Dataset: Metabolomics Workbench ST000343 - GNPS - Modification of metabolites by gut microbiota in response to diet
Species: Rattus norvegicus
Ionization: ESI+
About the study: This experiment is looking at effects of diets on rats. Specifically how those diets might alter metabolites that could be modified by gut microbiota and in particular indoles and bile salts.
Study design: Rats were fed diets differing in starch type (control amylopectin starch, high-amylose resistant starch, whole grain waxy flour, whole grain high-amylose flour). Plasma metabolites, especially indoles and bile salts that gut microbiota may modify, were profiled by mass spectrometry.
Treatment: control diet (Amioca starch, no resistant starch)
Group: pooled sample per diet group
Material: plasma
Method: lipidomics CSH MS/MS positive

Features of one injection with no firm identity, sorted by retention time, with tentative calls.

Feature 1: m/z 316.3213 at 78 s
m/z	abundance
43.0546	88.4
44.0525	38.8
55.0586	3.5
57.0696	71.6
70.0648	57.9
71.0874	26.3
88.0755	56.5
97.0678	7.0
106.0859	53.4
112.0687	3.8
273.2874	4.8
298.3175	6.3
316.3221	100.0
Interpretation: Candidate ion formulas, none certain: C19H42NO2+ (58% of fragment height). Under C19H42NO2+: fragments: 106.0859 C4H12NO2+, 88.0755 C4H10NO+, 70.0648 C4H8N+, 57.0696 C4H9+, 43.0546 C3H7+.

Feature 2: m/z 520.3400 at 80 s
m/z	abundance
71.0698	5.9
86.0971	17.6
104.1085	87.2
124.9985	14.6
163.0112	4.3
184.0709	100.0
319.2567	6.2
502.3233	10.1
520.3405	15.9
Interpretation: The ion is C26H51NO7P+. This scan alone may not settle the call.

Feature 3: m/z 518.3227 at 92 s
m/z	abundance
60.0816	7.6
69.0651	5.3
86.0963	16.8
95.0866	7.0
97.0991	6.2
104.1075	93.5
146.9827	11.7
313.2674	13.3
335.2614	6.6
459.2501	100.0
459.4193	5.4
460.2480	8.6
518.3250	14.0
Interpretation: The ion is C24H50NNaO7P+. This scan alone may not settle the call.

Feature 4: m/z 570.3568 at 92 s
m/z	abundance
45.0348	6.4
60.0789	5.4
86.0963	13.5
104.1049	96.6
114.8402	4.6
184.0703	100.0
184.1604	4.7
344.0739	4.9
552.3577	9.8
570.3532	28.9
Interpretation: The ion is C30H53NO7P+. This scan alone may not settle the call.

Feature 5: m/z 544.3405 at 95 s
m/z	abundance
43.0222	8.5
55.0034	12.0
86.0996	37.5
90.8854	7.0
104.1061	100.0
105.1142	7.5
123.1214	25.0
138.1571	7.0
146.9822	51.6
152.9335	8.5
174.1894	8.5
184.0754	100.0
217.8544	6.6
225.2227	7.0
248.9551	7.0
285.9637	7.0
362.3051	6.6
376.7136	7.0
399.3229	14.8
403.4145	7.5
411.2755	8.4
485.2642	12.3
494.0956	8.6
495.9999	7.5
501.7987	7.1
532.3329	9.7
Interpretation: A weak lead: LPC 20:4, C28H50NO7P, [M+H]+.
Peak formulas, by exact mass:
  485.2642 = C25H42O7P+ loss of C3H9N
  362.3051 = C23H40NO2+ loss of C5H11O5P
  184.0754 = C12H10NO+
  104.1061 = C5H14NO+

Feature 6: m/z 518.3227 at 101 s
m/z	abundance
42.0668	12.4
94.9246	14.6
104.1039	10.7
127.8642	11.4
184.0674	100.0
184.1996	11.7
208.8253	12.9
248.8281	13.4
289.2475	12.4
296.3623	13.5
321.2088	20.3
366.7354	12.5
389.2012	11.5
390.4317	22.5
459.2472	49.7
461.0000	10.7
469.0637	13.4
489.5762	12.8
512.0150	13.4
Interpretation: Tentative composition C24H50NNaO7P+. Some main peaks are unassigned, so the spectrum may be mixed.

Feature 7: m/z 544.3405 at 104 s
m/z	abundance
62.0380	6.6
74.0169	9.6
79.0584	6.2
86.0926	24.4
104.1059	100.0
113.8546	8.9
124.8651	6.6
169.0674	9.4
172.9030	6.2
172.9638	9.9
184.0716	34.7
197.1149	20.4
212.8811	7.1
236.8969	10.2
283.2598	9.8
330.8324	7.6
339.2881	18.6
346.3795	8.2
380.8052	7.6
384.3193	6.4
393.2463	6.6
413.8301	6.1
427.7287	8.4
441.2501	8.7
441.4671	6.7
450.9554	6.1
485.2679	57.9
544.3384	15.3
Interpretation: A weak lead: LPC 20:4, C28H50NO7P, [M+H]+.
Peak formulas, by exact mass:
  544.3384 = precursor
  339.2881 = C21H39O3+
  184.0716 = C9H12O4+•
  104.1059 = C5H14NO+

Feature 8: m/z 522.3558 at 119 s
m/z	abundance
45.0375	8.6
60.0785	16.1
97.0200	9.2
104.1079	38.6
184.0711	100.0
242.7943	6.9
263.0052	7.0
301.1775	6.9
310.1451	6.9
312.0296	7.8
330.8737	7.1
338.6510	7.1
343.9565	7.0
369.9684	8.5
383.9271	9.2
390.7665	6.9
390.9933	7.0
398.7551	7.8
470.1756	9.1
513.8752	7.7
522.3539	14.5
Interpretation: The ion is C26H53NO7P+.

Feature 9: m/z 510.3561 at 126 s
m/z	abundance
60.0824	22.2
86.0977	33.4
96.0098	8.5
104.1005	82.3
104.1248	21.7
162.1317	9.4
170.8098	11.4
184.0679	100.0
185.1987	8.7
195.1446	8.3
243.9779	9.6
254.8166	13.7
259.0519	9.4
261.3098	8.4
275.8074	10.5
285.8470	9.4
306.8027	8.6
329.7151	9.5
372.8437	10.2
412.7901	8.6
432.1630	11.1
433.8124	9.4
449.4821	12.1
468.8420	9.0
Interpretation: Tentative composition C25H53NO7P+. Some main peaks are unassigned, so the spectrum may be mixed.

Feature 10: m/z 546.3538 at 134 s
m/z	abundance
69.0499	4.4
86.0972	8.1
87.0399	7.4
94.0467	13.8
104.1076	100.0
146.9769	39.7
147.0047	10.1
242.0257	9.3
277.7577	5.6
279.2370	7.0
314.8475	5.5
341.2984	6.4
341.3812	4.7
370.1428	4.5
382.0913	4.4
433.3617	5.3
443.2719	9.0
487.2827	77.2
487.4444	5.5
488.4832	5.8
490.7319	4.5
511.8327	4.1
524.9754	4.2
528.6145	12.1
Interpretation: The ion is C26H54NNaO7P+. This scan alone may not settle the call.

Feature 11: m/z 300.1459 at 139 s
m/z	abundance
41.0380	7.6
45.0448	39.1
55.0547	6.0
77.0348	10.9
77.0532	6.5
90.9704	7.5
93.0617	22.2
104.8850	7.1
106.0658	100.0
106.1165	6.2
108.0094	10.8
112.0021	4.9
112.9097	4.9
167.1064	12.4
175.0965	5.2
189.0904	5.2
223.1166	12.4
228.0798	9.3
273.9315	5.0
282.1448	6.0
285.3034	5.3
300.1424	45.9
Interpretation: Low-mass fragments fit 167.1064 C10H15O2+, 55.0547 C4H7+, 41.0380 C3H5+.

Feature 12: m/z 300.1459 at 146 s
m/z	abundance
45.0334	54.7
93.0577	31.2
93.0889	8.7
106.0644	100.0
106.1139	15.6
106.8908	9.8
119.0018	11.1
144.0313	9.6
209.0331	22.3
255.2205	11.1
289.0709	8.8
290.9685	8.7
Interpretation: Low-mass fragments fit 106.0644 C7H8N+, 45.0334 C2H5O+.

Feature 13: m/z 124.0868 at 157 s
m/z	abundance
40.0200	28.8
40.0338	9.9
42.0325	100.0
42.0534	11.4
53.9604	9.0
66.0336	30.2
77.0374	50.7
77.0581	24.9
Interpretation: The ion is C6H10N3+. This scan alone may not settle the call.

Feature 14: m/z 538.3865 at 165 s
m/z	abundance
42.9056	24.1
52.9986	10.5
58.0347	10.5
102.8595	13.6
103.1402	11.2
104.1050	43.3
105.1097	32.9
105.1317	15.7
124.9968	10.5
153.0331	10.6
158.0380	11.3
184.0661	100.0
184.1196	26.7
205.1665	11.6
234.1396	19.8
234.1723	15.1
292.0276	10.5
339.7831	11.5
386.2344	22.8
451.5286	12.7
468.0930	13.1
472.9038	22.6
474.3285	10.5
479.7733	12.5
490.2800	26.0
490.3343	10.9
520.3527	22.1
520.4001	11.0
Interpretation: Tentative composition C27H57NO7P+. Some main peaks are unassigned, so the spectrum may be mixed.

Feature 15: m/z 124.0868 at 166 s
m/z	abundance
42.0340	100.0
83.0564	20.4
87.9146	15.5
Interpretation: Ion C6H10N3+, likely [M+H]+ of C6H9N3; structure open.
Peak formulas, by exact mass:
  42.0340 = C2H4N+ loss of C4H6N2
Possible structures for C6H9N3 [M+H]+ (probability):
  3,3'-Iminobispropanenitrile, N#CCCNCCC#N (0.41)
  2,5-dimethylpyrimidin-4-amine, Cc1ncc(C)c(N)n1 (0.20)
  not listed (0.39)
